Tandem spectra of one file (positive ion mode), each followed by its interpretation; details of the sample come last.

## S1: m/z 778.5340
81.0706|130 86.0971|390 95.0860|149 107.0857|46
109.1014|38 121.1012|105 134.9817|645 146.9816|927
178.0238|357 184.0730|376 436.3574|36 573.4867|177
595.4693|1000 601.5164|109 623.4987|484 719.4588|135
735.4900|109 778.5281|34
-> Ion formula probably C42H78NNaO8P+. Likely class: Glycerophospholipids. RT = 16.1 min.
Fragment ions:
- 81.0706 C6H9+
- 86.0971 C5H12N+
- 95.0860 C7H11+
- 107.0857 C8H11+
- 121.1012 C9H13+
- 134.9817 CH5NaO4P+
- 146.9816 C2H5NaO4P+
- 178.0238 C3H10NNaO4P+
- 573.4867 C35H66NaO4+

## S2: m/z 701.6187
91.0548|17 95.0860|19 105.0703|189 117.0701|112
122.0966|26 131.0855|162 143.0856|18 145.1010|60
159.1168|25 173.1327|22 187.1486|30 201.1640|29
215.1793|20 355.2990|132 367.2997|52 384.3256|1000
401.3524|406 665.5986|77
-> Ion formula probably C44H81N2O4+. RT = 16.2 min.
Fragment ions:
- 105.0703 C8H9+
- 117.0701 C9H9+
- 131.0855 C10H11+
- 145.1010 C11H13+
- 367.2997 C26H39O+
- 665.5986 C44H77N2O2+ loss of 2 H2O
Structure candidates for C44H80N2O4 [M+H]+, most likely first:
- CCCCCCC(O)CCCCCCCCCCC(=O)NCc1cccc(CNC(=O)CCCCCCCCCCC(O)CCCCCC)c1 0.42
- none of these 0.58

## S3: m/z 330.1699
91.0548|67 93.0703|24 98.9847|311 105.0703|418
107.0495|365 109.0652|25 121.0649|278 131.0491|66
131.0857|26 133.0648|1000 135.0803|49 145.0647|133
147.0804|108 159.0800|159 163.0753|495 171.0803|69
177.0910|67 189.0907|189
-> Tentatively c1cc(OCC2CO2)ccc1Cc1ccc(OCC2CO2)cc1 or a related isomer (C19H20O4, [M+NH4]+). RT = 16.1 min.
Fragment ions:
- 91.0548 C7H7+
- 105.0703 C8H9+
- 107.0495 C7H7O+
- 121.0649 C8H9O+
- 131.0491 C9H7O+
- 133.0648 C9H9O+
- 135.0803 C9H11O+
- 145.0647 C10H9O+
- 147.0804 C10H11O+
- 163.0753 C10H11O2+
- 171.0803 C12H11O+
- 177.0910 C11H13O2+
- 189.0907 C12H13O2+
Structure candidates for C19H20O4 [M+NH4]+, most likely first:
- c1cc(OCC2CO2)ccc1Cc1ccc(OCC2CO2)cc1 0.15
- c1ccc(OCC2CO2)c(Cc2ccccc2OCC2CO2)c1 0.12
- c1ccc(OCC2CO2)c(Cc2ccc(OCC3CO3)cc2)c1 0.07
- none of these 0.66

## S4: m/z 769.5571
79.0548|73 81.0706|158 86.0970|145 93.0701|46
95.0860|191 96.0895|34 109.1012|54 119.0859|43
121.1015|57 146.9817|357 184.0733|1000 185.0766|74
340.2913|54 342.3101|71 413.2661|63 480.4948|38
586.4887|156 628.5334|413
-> Ion formula probably C43H79NO8P+. The selected precursor is its M+1 isotope peak. RT = 16.1 min

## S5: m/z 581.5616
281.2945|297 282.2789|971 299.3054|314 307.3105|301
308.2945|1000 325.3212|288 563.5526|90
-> Likely formula C36H72N2O3 ([M+H]+, ion C36H73N2O3+). RT = 16.1 min

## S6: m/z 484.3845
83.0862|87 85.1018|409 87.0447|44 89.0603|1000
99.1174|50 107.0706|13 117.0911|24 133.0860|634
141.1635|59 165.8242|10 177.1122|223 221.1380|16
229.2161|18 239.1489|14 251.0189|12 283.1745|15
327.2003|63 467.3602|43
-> Tentatively CCCCCCCCCCOCCOCCOCCOCCOCCOCCOCCO or a related isomer (C24H50O8, [M+NH4]+). RT = 16.2 min.
Fragment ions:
- 83.0862 C6H11+
- 85.1018 C6H13+
- 87.0447 C4H7O2+
- 89.0603 C4H9O2+
- 99.1174 C7H15+
- 133.0860 C6H13O3+
- 141.1635 C10H21+
- 177.1122 C8H17O4+
- 467.3602 C24H51O8+ loss of NH3
Structure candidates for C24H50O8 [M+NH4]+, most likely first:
- CCCCCCCCCCOCCOCCOCCOCCOCCOCCOCCO 0.54
- none of these 0.46

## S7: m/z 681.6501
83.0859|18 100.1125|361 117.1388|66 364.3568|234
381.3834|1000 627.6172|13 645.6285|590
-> Ion formula C42H85N2O4+; adduct and structure open. RT = 16.1 min

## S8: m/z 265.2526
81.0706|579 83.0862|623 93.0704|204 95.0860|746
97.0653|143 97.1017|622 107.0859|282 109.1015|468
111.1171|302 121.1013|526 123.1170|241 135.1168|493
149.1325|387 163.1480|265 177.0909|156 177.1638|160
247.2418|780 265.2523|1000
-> Ion formula C18H33O+; adduct and structure open. RT = 16.2 min.
Fragment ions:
- 81.0706 C6H9+
- 83.0862 C6H11+
- 93.0704 C7H9+
- 95.0860 C7H11+
- 97.0653 C6H9O+
- 97.1017 C7H13+
- 107.0859 C8H11+
- 109.1015 C8H13+
- 111.1171 C8H15+
- 121.1013 C9H13+
- 123.1170 C9H15+
- 135.1168 C10H15+
- 149.1325 C11H17+
- 163.1480 C12H19+
- 177.1638 C13H21+ loss of C5H12O
- 265.2523 C18H33O+ precursor

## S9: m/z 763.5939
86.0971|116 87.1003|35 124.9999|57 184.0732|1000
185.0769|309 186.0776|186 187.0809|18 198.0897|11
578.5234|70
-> Ion formula probably C41H84N2O8P+. RT = 16.1 min.
Fragment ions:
- 86.0971 C5H12N+
- 124.9999 C2H6O4P+
- 184.0732 C5H15NO4P+

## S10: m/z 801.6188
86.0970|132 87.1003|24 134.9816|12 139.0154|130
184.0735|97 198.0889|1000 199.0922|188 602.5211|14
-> Ion formula probably C45H87NO8P+. The selected precursor is its M+1 isotope peak. RT = 16.2 min

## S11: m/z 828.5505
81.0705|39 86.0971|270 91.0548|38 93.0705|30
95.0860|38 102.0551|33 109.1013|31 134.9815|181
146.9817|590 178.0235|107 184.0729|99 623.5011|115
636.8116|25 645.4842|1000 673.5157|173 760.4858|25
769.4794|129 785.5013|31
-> Likely formula C46H80NO8P ([M+Na]+, ion C46H80NNaO8P+). RT = 16.2 min.
Fragment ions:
- 86.0971 C5H12N+
- 134.9815 CH5NaO4P+
- 146.9817 C2H5NaO4P+
- 178.0235 C7H7NaO4+•
- 645.4842 C34H71NaO7P+
- 673.5157 C36H75NaO7P+
- 769.4794 C43H71NaO8P+ loss of C3H9N

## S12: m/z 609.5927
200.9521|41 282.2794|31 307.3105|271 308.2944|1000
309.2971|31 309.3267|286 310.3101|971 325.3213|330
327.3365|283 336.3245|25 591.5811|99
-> Ion formula C38H77N2O3+; adduct and structure open. RT = 16.1 min

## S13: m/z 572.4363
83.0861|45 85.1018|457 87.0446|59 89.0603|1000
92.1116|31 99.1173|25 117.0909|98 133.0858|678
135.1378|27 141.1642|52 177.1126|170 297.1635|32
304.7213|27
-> Tentatively CCCCCCCCCCOCCOCCOCCOCCOCCOCCOCCOCCOCCO or a related isomer (C28H58O10, [M+NH4]+). RT = 16.2 min.
Fragment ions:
- 83.0861 C6H11+
- 85.1018 C6H13+
- 87.0446 C4H7O2+
- 89.0603 C4H9O2+
- 117.0909 C6H13O2+
- 133.0858 C6H13O3+
- 141.1642 C10H21+
- 177.1126 C8H17O4+
Structure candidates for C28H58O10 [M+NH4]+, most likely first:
- CCCCCCCCCCOCCOCCOCCOCCOCCOCCOCCOCCOCCO 0.32
- CC(C)CCCCCCCOCCOCCOCCOCCOCCOCCOCCOCCOCCO 0.04
- none of these 0.64

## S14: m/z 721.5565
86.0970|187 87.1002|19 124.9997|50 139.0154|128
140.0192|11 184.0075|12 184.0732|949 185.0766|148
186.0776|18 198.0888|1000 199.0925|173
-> A weak lead: PC 31:0, C39H78NO8P, [M+H]+. The selected precursor is its M+1 isotope peak. RT = 16.2 min

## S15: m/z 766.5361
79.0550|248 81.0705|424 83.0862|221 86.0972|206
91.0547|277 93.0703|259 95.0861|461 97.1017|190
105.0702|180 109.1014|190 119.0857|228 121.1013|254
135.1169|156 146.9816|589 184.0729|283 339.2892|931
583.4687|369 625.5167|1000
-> Ion formula C43H77NO8P+; adduct and structure open. Likely class: Glycerophospholipids. RT = 16.2 min.
Fragment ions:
- 79.0550 C6H7+
- 81.0705 C6H9+
- 83.0862 C6H11+
- 86.0972 C5H12N+
- 91.0547 C7H7+
- 93.0703 C7H9+
- 95.0861 C7H11+
- 97.1017 C7H13+
- 105.0702 C8H9+
- 109.1014 C8H13+
- 119.0857 C9H11+
- 121.1013 C9H13+
- 135.1169 C10H15+
- 184.0729 C9H12O4+•

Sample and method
Organism or sample type: Homo sapiens
Mass spectrometer: Exactive (Thermo Scientific)
Sample metadata: treatment: untreated control; strain: HepG2; extract: chloroform/methanol; material: hepatoma cells
Study: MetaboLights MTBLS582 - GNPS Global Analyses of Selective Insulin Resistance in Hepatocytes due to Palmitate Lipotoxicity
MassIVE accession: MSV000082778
